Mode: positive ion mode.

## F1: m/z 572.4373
57.0702   113 "C4H9+"
71.0857   160 "C5H11+"
85.1013   167 "C6H13+"
87.0442   57 "C4H7O2+"
89.0599   1000 "C4H9O2+"
133.0861   530 "C6H13O3+"
177.1124   93 "C8H17O4+"
Assignment: Tentatively CCCCCCCCCCOCCOCCOCCOCCOCCOCCOCCOCCOCCO or a related isomer (C28H58O10, [M+NH4]+). Likely class: Organooxygen compounds. It comes off at 1188 s.
Candidates for C28H58O10 [M+NH4]+, with the chance of each: 54% CCCCCCCCCCOCCOCCOCCOCCOCCOCCOCCOCCOCCO; 4% CC(C)CCCCCCCOCCOCCOCCOCCOCCOCCOCCOCCOCCO; 42% other

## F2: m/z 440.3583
57.0702   103 "C4H9+"
71.0857   136 "C5H11+"
85.1013   132 "C6H13+"
89.0599   1000 "C4H9O2+"
133.0861   598 "C6H13O3+"
177.1124   116 "C8H17O4+"
283.1754   55 "C12H27O7+"
Assignment: Tentatively CCCCCCCCCCOCCOCCOCCOCCOCCOCCO or a related isomer (C22H46O7, [M+NH4]+). It comes off at 1187 s.
Candidates for C22H46O7 [M+NH4]+, with the chance of each: 63% CCCCCCCCCCOCCOCCOCCOCCOCCOCCO; 6% CC(C)CCCCCCCOCCOCCOCCOCCOCCOCCO; 31% other

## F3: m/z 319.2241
62.9819   8
67.0545   8 "C5H7+"
69.0700   18 "C5H9+"
70.0581   7
81.0700   28 "C6H9+"
83.0856   12 "C6H11+"
84.0306   6
93.0701   14 "C7H9+"
95.0856   39 "C7H11+"
97.1011   6 "C7H13+"
107.0857   16 "C8H11+"
109.1014   35 "C8H13+"
121.1013   22 "C9H13+"
123.1171   21 "C9H15+"
124.9580   9
135.1171   24 "C10H15+"
137.1329   11 "C10H17+"
139.0754   12 "C8H11O2+"
147.1169   14 "C11H15+"
149.0965   18 "C10H13O+"
149.1329   11 "C11H17+"
156.1938   7
165.1275   15 "C11H17O+"
173.1333   8 "C13H17+"
191.1433   18 "C13H19O+"
205.1950   12 "C15H25+"
217.1599   9 "C15H21O+"
243.7433   7
255.2111   44
273.2216   33
287.1983   9 "C17H28NaO2+ (loss of CH4O)"
301.2161   23
319.2251   1000 "precursor"
Assignment: Best ion formula, uncertain: C18H32NaO3+. This scan alone may not settle the call. It comes off at 1189 s.

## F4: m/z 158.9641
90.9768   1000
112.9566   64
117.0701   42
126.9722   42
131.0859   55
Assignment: Likely inorganic or metal-containing ion. It comes off at 1191 s.

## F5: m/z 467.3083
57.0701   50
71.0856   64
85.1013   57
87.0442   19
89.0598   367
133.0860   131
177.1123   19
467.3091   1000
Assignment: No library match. Formula: undetermined. Small ions: 89.0598 C4H9O2+, 87.0442 C4H7O2+, 85.1013 C6H13+, 71.0856 C5H11+, 57.0701 C4H9+. Possible markers: 89.0598 (polyethylene glycol unit). It comes off at 1190 s.

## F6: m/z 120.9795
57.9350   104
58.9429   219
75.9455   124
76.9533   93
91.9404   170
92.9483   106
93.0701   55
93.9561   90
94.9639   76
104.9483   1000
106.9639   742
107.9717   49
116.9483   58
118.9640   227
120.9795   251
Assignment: Likely inorganic or metal-containing ion. It comes off at 1190 s.

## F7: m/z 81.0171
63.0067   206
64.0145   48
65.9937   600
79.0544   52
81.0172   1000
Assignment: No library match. Formula: undetermined. Losses from the precursor: H2O to 63.0067. It comes off at 1191 s.

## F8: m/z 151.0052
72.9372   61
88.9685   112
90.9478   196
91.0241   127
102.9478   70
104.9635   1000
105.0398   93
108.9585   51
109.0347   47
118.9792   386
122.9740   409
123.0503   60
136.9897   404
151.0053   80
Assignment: Reads as iron adduct ion (FeC3H11O3+). It comes off at 1190 s.

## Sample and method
MS platform: Q Exactive HF
Extract: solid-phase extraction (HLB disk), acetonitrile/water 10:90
Material: river surface water
Setting: river, Luxembourg monitoring
Method: LC-HRMS Q Exactive HF, positive mode
Project: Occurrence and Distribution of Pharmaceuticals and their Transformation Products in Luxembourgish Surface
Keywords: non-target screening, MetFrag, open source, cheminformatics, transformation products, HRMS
